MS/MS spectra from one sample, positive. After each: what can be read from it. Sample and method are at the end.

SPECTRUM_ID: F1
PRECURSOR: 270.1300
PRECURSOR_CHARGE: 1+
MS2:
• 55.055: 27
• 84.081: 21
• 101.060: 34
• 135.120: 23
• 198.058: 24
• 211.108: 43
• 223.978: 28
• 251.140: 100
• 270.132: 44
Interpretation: By mass alone: 101.060 C5H9O2+, 84.081 C5H10N+, 55.055 C4H7+. It comes off at 0.9 min.

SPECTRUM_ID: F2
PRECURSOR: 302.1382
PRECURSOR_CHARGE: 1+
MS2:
• 55.055: 9 "C4H7+"
• 86.097: 19 "C5H12N+"
• 101.060: 16 "C5H9O2+"
• 126.055: 8 "C6H8NO2+"
• 130.087: 4 "C6H12NO2+"
• 135.837: 4
• 142.087: 6 "C7H12NO2+"
• 184.043: 18
• 199.933: 4
• 202.086: 65 "C12H12NO2+"
• 237.911: 5
• 302.138: 100 "C17H20NO4+ (precursor)"
Interpretation: Tentative composition C17H20NO4+. This scan alone may not settle the call. Confidence 0.72. It comes off at 0.9 min.

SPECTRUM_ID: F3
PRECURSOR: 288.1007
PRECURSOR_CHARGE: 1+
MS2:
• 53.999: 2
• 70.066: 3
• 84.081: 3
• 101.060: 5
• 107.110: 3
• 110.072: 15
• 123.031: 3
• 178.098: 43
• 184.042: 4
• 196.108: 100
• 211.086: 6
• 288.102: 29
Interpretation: Candidate ion formulas, none certain: C11H18N3O4S+ (84% of fragment height). If right, neutral C11H17N3O4S, [M+H]+. If C11H18N3O4S+: main product ions: 196.108 C9H14N3O2+, 178.098 C9H12N3O+, 110.072 C5H8N3+, 101.060 C5H9O2+. It comes off at 0.7 min.

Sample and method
Species: Rattus norvegicus
MS platform: Q Exactive
Preparation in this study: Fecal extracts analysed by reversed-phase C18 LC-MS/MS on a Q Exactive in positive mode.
Treatment: control diet
Material: feces
Dataset: ONR Primary - Rat - fecal
Tags: ONR, Stool, metabolomics, sleep, GNPS
